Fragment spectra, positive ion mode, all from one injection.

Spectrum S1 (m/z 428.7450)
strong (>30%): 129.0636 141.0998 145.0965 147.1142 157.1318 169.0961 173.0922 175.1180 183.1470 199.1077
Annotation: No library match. Formula: undetermined. Retention time: 158 s.

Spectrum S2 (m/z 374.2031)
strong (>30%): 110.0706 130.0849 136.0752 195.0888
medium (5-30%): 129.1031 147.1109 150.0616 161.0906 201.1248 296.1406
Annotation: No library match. Formula: undetermined. By mass alone: 147.1109 C6H15N2O2+. Retention time: 160 s.

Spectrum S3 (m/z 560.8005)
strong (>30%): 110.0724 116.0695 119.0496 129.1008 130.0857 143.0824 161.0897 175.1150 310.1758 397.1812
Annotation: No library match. Formula: undetermined. By mass alone: 161.0897 C6H13N2O3+, 116.0695 C5H10NO2+. Retention time: 163 s.

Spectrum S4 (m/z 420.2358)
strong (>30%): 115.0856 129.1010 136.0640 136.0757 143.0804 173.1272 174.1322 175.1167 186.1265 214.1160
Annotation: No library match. Formula: undetermined. By mass alone: 115.0856 C5H11N2O+. Retention time: 166 s.

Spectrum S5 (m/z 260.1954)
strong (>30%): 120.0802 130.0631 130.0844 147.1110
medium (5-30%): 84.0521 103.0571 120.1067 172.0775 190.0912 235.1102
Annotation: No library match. Formula: undetermined. By mass alone: 147.1110 C6H15N2O2+. Retention time: 166 s.

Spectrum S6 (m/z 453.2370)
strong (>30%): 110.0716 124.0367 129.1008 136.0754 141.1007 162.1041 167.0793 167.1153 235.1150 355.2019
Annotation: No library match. Formula: undetermined. Retention time: 169 s.

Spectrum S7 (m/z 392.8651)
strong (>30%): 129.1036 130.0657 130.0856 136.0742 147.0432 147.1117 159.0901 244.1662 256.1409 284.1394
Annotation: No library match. Formula: undetermined. Retention time: 173 s.

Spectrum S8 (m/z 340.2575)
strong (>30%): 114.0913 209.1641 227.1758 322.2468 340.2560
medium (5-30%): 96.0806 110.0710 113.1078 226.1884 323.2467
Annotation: Tentatively O=C1CCCCCNC(=O)CCCCCNC(=O)CCCCCN1 or a related isomer (C18H33N3O3, [M+H]+). Confidence 0.52. Retention time: 177 s.
Chance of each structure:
- O=C1CCCCCNC(=O)CCCCCNC(=O)CCCCCN1 as [M+H]+ 37%
- 6-[6-(6-aminohexanoylamino)hexanoylamino]hexanoic acid, NCCCCCC(=O)NCCCCCC(=O)NCCCCCC(=O)O as [M+H-H2O]+ 4%
- other 59%
Peaks:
- 96.0806 C6H10N+
- 110.0710 C5H8N3+
- 113.1078 C6H13N2+
- 114.0913 C6H12NO+
- 209.1641 C12H21N2O+ (C6H13NO2 lost)
- 226.1884 C12H24N3O+ (C6H10O2 lost)
- 227.1758 C12H23N2O2+ (C6H11NO lost)
- 322.2468 C18H32N3O2+ (H2O lost)
- 340.2560 precursor

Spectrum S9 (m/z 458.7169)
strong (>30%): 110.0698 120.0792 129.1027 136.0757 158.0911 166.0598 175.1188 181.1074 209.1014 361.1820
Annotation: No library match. Formula: undetermined. Retention time: 178 s.

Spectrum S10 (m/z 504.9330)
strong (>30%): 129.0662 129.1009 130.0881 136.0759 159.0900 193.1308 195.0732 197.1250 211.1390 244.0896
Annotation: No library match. Formula: undetermined. Retention time: 181 s.

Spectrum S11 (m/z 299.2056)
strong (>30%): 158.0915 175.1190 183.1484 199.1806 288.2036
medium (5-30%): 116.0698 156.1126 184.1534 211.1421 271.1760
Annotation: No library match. Formula: undetermined. Precursor loses C2H4 to 271.1760. By mass alone: 116.0698 C5H10NO2+. Retention time: 183 s.

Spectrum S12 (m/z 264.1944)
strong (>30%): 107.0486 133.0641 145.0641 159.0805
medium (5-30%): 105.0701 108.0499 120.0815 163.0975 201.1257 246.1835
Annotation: Likely Desvenlafaxine, CN(C)CC(c1ccc(O)cc1)C1(O)CCCCC1 (C16H25NO2, [M+H]+). Class: Organooxygen compounds. Confidence 0.83. Retention time: 188 s.
Chance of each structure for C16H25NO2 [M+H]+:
- Desvenlafaxine, CN(C)CC(c1ccc(O)cc1)C1(O)CCCCC1 83%
- other 17%
Peaks:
- 105.0701 C8H9+ (C8H17NO2 lost)
- 107.0486 C7H7O+ (C9H19NO lost)
- 133.0641 C9H9O+ (C7H17NO lost)
- 145.0641 C10H9O+ (C6H17NO lost)
- 201.1257 C14H17O+ (C2H9NO lost)
- 246.1835 C16H24NO+ (H2O lost)

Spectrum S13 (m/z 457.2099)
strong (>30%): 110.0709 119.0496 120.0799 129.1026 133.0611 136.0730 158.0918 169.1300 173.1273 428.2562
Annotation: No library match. Formula: undetermined. Retention time: 192 s.

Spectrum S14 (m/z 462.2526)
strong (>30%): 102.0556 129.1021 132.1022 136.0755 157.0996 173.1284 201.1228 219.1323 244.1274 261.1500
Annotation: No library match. Formula: undetermined. By mass alone: 102.0556 C4H8NO2+. Retention time: 192 s.

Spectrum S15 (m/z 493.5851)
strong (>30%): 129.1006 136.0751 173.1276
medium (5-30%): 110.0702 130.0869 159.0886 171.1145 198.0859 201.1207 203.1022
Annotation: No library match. Formula: undetermined. Retention time: 195 s.

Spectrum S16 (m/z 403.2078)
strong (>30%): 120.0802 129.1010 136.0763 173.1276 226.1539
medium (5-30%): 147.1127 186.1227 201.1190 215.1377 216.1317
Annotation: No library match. Formula: undetermined. Retention time: 200 s.

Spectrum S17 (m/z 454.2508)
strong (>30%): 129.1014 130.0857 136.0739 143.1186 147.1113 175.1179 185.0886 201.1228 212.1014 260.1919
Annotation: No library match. Formula: undetermined. Retention time: 204 s.

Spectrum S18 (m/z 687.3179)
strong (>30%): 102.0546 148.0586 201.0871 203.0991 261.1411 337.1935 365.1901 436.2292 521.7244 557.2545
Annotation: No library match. Formula: undetermined. By mass alone: 102.0546 C4H8NO2+. Retention time: 205 s.

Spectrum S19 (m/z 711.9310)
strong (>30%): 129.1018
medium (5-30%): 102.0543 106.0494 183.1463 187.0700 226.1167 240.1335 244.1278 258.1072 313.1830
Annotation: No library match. Formula: undetermined. By mass alone: 102.0543 C4H8NO2+. Retention time: 206 s.

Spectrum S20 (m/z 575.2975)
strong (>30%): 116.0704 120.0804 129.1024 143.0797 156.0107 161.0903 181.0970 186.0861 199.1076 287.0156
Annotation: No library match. Formula: undetermined. By mass alone: 161.0903 C6H13N2O3+, 116.0704 C5H10NO2+. Retention time: 209 s.

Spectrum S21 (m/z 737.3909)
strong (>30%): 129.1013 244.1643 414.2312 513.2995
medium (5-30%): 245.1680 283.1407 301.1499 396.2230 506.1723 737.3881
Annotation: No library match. Formula: undetermined. Retention time: 211 s.

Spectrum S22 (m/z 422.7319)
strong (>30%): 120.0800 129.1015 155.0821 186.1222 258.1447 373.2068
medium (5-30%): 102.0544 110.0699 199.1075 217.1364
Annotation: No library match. Formula: undetermined. By mass alone: 102.0544 C4H8NO2+. Retention time: 213 s.

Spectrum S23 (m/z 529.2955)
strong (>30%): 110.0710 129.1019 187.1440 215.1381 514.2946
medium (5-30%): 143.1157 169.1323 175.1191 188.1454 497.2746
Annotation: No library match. Formula: undetermined. Retention time: 219 s.

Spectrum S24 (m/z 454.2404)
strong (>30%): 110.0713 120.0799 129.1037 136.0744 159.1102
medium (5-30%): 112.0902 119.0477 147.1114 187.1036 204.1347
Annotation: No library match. Formula: undetermined. Retention time: 219 s.

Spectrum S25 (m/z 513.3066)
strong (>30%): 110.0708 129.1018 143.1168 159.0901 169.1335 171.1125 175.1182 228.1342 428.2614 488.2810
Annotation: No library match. Formula: undetermined. Retention time: 220 s.

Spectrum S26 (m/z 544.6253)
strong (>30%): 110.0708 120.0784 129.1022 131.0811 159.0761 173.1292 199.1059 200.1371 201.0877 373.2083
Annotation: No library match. Formula: undetermined. Retention time: 220 s.

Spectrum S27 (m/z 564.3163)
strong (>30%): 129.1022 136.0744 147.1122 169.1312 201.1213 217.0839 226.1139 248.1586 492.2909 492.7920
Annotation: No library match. Formula: undetermined. Retention time: 231 s.

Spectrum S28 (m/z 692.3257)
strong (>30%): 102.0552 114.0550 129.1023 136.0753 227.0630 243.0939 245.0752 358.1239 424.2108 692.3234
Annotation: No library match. Formula: undetermined. By mass alone: 102.0552 C4H8NO2+. Retention time: 232 s.

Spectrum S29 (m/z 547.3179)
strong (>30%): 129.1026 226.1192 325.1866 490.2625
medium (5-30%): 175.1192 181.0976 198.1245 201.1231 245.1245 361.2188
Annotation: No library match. Formula: undetermined. Retention time: 233 s.

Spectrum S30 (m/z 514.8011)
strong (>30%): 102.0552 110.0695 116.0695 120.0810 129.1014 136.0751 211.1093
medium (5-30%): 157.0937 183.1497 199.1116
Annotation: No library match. Formula: undetermined. By mass alone: 116.0695 C5H10NO2+, 102.0552 C4H8NO2+. Retention time: 237 s.

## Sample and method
Organism or sample type: Homo sapiens
Acquired on: maXis
Study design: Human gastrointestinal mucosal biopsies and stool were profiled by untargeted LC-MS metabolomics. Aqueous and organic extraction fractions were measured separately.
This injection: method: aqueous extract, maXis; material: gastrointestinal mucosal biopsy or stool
Study: Human dataset
Keywords: Human, Gastrointestinal tract
